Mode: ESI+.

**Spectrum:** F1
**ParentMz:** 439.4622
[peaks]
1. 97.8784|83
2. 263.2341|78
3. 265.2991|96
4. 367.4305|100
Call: Ion formula probably C28H59N2O+. Much of the strong signal is not assigned to this ion. It comes off at 1030 s. CE 21.

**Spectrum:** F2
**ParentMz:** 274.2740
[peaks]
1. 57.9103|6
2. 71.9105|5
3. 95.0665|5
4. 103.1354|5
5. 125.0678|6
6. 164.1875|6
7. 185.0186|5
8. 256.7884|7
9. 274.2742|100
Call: Ion formula probably C16H36NO2+. It comes off at 1026 s. CE 21.

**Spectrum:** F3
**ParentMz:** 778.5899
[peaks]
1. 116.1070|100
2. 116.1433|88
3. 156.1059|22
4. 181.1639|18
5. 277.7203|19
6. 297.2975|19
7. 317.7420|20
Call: No annotation. The spectrum may be mixed. It comes off at 1030 s. CE 21.

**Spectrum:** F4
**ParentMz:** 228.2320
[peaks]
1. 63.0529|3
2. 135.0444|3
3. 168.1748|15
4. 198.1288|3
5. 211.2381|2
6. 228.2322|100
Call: Ion formula probably C14H30NO+. It comes off at 1024 s. CE 21.
Peaks: 168.1748: C11H22N+ loss of C3H8O; 228.2322: C14H30NO+ (precursor)

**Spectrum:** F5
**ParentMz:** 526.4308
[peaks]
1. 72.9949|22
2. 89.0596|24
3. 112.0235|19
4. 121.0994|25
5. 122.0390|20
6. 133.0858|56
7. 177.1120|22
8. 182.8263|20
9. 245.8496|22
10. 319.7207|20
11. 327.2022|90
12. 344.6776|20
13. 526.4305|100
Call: Ion formula C27H60NO8+; adduct and structure open. A better scan would help confirm this. It comes off at 1025 s. CE 21.
Peaks: 327.2022: C14H31O8+; 526.4305: C27H60NO8+ (precursor)

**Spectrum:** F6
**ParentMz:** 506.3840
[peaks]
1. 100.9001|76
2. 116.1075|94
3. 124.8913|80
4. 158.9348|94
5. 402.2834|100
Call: Ion formula probably C30H52NO5+. Much of the strong signal is not assigned to this ion. It comes off at 1013 s. CE 21.

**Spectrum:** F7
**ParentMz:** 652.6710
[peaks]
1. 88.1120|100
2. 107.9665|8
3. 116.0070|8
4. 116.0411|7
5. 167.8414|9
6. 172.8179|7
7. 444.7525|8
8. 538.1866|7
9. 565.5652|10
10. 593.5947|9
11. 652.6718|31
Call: Formula candidates: C41H86N3O2+ (score 0.12, explains 37%). It comes off at 1012 s. CE 21.

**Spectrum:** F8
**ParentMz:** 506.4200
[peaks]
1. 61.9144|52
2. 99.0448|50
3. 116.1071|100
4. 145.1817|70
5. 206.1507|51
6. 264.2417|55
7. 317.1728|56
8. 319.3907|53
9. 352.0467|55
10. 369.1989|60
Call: Ion formula probably C31H56NO4+. A better scan would help confirm this. Much of the strong signal is not assigned to this ion. The spectrum may be mixed. It comes off at 1030 s. CE 21.

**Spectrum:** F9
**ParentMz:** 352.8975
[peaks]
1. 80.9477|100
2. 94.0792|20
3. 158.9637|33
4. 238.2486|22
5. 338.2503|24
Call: Reads as salt cluster ion (C4O4ClF6Na4+). A better scan would help confirm this. It comes off at 1025 s. CE 21.

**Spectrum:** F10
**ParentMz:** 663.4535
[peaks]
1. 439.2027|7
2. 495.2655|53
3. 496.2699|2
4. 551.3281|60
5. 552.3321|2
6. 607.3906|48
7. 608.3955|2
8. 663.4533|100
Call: Likely Tris(2,4-di-tert-butylphenyl)phosphate, CC(C)(C)c1ccc(OP(=O)(Oc2ccc(C(C)(C)C)cc2C(C)(C)C)Oc2ccc(C(C)(C)C)cc2C(C)(C)C)c(C(C)(C)C)c1 (C42H63O4P, [M+H]+). It comes off at 1025 s. CE 21.
Possible structures for C42H63O4P [M+H]+ (probability): Tris(2,4-di-tert-butylphenyl)phosphate, CC(C)(C)c1ccc(OP(=O)(Oc2ccc(C(C)(C)C)cc2C(C)(C)C)Oc2ccc(C(C)(C)C)cc2C(C)(C)C)c(C(C)(C)C)c1: 0.81; none of these: 0.19
Peaks: 439.2027: C26H32O4P+; 495.2655: C30H40O4P+; 551.3281: C34H48O4P+; 607.3906: C38H56O4P+ loss of C4H8; 663.4533: C42H64O4P+ (precursor)

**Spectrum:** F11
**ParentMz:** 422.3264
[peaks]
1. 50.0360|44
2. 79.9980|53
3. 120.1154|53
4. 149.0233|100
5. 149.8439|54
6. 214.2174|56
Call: Ion formula probably C25H44NO4+. It comes off at 1018 s. CE 21.
Peaks: 149.0233: C8H5O3+; 214.2174: C13H28NO+

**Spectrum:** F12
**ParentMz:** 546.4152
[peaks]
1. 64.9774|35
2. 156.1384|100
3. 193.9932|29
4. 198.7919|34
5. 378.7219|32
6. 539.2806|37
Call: Ion formula probably C33H56NO5+. A better scan would help confirm this. It comes off at 1028 s. CE 21.

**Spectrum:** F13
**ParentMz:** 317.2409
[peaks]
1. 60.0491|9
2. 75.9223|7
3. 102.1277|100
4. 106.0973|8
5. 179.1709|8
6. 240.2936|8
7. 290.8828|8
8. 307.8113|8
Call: Unknown. It comes off at 1016 s. CE 21.

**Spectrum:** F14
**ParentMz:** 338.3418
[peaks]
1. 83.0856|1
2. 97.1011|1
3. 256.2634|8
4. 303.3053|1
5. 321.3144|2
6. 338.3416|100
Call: C22H44NO+; most likely C22H43NO as [M+H]+. No structure assigned. It comes off at 1022 s. CE 21.
Possible structures for C22H43NO [M+H]+ (probability): N-cyclohexylhexadecanamide, CCCCCCCCCCCCCCCC(=O)NC1CCCCC1: 0.11; none of these: 0.89
Peaks: 83.0856: C6H11+; 97.1011: C7H13+; 256.2634: C16H34NO+ loss of C6H10; 303.3053: C22H39+ loss of H2O + NH3; 321.3144: C22H41O+ loss of NH3; 338.3416: C22H44NO+ (precursor)

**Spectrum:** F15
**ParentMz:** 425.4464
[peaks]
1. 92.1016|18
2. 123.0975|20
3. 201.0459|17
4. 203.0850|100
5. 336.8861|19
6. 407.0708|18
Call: Formula candidates: C27H57N2O+ (score 0.21, explains 32%). It comes off at 1020 s. CE 21.

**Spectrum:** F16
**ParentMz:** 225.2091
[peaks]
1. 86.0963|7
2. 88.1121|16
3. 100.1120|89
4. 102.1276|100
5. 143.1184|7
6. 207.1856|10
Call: No annotation. The spectrum may be mixed. It comes off at 1023 s. CE 21.

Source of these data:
Sample origin: Homo sapiens; human cytomegalovirus
Acquired on: Thermo Orbitrap Exploris 240
Sample: time: 72 hours post infection; method: positive mode, reversed phase C18; strain: primary human foreskin fibroblasts (HFF); material: cultured primary fibroblast cells; treatment: HCMV infection with phosphonoacetic acid; dose: 100 ug/mL
Dataset: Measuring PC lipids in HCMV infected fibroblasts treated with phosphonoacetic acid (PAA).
